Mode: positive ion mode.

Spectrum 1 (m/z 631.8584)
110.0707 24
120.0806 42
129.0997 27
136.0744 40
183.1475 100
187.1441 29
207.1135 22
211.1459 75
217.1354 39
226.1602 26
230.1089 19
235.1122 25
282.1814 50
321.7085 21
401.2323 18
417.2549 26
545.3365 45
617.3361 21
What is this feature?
Low-mass fragments fit 120.0806 C8H10N+, 110.0707 C5H8N3+. RT = 4.4 min

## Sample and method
Organism or sample type: Mus musculus
Acquired on: impact
Study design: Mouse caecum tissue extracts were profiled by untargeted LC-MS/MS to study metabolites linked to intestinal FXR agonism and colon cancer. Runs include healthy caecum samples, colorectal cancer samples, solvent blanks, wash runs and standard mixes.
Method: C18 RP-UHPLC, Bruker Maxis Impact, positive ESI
Material: caecum tissue
Extract: methanol-water (1:1)
Health: colorectal cancer
Title: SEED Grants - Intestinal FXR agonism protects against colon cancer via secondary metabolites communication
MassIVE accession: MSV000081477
